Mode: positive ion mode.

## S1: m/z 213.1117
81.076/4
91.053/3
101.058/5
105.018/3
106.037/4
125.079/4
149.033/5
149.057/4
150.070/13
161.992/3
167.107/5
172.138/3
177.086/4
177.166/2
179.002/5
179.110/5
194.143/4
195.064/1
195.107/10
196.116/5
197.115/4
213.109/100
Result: Neutral losses: CH2O2 to 167.107. Low-mass fragments fit 105.018 C3H5O4+. Retention 2.9 min.

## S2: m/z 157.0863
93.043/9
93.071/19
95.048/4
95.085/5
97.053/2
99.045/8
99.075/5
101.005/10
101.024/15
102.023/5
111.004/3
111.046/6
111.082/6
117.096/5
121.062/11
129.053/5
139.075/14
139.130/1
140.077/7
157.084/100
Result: Neutral losses: CH2O2 to 111.082, C4H8 to 101.024, CH2O2 + H2O to 93.071. Ranked ion formulas (unconfirmed): C8H13O3+ 0.90. Under C8H13O3+: peaks explained: 139.075 C8H11O2+, 129.053 C6H9O3+, 111.082 C7H11O+, 101.024 C4H5O3+, 99.045 C5H7O2+, 95.085 C7H11+, 95.048 C6H7O+, 93.071 C7H9+. Retention 3.4 min.

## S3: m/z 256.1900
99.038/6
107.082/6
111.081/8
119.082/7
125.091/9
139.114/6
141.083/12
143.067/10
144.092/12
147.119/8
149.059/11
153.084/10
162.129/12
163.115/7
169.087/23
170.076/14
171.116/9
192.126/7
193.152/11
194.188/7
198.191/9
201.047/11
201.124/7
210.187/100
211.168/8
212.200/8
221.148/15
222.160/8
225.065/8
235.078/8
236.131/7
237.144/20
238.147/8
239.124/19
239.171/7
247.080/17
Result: Neutral losses: CH2O2 to 210.187. Ranked ion formulas (unconfirmed): C14H26NO3+ 0.58. The first would be C14H25NO3 as [M+H]+. Under C14H26NO3+: assigned ions: 212.200 C13H26NO+, 211.168 C13H23O2+, 210.187 C13H24NO+, 171.116 C13H15+, 169.087 C9H13O3+, 162.129 C11H16N+, 111.081 C7H11O+. Retention 3.5 min.

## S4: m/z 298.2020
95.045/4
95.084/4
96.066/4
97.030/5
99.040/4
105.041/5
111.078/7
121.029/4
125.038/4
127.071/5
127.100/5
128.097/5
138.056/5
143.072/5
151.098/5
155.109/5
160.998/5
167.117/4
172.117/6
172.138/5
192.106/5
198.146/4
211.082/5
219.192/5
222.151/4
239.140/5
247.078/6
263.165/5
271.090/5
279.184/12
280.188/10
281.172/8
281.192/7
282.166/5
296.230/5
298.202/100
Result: Best ion formula, uncertain: C16H28NO4+. A better scan would help confirm this. Retention 3.7 min.

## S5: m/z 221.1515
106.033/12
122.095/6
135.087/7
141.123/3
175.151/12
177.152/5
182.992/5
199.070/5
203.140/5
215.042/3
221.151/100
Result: The ion is C12H22NaO2+. This ion alone may not settle the call. Retention 5.9 min.

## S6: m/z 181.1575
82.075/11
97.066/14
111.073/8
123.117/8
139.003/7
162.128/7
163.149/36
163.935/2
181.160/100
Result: Likely formula C12H20O ([M+H]+, ion C12H21O+). Estimated probability 0.83. Retention 5.9 min.
Candidates, with the chance of each: 5-ethyl-2,3,4,5-tetramethylcyclohex-2-en-1-one, CCC1(C)CC(=O)C(C)=C(C)C1C as [M+H]+ 0.11; C=CC1CC2CCC(C)(C)C2(C)O1 as [M+H]+ 0.05; gamma-Dodecalactone, CCCCCCCCC1CCC(=O)O1 as [M+H-H2O]+ 0.05; other 0.79
Assigned peaks: 181.160 = C12H21O+ (precursor); 163.149 = C12H19+ (H2O lost); 123.117 = C9H15+ (C3H6O lost); 97.066 = C6H9O+ (C6H12 lost)

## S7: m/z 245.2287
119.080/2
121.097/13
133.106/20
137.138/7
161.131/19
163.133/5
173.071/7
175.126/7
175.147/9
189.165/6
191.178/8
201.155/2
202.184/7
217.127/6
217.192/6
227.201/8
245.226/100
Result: Neutral losses: C4H8 to 189.165. Retention 6.2 min.

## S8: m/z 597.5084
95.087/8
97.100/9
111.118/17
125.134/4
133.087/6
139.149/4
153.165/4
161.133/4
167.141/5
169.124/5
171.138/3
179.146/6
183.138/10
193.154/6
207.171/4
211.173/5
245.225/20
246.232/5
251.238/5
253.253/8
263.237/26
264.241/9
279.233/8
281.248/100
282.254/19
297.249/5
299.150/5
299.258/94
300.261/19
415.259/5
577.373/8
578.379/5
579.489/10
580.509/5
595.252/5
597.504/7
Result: Best ion formula, uncertain: C36H69O6+. Estimated probability 0.60. Retention 6.7 min.
Assigned peaks: 597.504 = C36H69O6+ (precursor); 299.258 = C18H35O3+; 281.248 = C18H33O2+; 279.233 = C18H31O2+; 263.237 = C18H31O+; 253.253 = C17H33O+; 251.238 = C17H31O+; 245.225 = C18H29+; 183.138 = C11H19O2+; 169.124 = C10H17O2+; 111.118 = C8H15+; 97.100 = C7H13+; 95.087 = C7H11+

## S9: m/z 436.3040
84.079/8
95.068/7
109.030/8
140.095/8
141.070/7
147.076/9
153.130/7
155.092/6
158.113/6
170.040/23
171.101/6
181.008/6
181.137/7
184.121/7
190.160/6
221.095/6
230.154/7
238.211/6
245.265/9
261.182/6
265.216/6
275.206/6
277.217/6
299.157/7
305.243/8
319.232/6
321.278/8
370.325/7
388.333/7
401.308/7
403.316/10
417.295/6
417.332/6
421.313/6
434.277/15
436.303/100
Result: Best ion formula, uncertain: C23H43NNaO5+. This ion alone may not settle the call. Retention 7.0 min.

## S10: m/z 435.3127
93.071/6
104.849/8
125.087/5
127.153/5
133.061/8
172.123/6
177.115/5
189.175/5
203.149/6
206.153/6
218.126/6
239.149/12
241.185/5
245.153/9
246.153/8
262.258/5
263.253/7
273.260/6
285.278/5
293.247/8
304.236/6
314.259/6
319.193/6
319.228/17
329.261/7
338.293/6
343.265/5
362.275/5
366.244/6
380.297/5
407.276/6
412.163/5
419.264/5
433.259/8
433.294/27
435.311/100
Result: Neutral losses: C6H10O5 to 273.260. Low-mass fragments fit 93.071 C7H9+. Retention 7.3 min.

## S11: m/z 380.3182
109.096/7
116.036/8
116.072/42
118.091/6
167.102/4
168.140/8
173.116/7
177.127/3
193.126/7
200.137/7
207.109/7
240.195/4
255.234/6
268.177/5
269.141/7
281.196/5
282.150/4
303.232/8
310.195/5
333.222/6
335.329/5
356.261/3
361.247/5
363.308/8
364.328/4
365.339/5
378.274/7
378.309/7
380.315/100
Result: The ion is C23H42NO3+. A better scan would help confirm this. Retention 7.4 min.

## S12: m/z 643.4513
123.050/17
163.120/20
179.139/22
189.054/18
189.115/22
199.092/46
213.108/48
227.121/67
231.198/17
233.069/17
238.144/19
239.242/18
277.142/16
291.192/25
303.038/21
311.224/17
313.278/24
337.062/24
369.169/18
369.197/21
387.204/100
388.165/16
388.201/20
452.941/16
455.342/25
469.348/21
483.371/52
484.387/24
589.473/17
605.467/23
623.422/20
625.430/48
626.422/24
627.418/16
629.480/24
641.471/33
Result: Ranked ion formulas (unconfirmed): C34H63N2O9+ 0.08. Retention 7.9 min.

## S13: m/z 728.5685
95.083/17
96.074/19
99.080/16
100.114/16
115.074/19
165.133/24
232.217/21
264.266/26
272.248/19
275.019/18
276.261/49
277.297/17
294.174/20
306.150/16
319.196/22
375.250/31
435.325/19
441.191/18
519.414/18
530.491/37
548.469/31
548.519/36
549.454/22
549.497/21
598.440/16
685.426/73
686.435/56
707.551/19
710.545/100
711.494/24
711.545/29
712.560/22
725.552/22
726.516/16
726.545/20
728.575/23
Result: Best ion formula, uncertain: C41H78NO9+. A better scan would help confirm this. Much of the strong signal is not assigned to this ion. Retention 8.7 min.

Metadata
Source: Homo sapiens
Instrument: maXis
Material: skin swab
Clinical group: deceased
Extract: 80% methanol
Treatment: decomposition of donor body outdoors
Method: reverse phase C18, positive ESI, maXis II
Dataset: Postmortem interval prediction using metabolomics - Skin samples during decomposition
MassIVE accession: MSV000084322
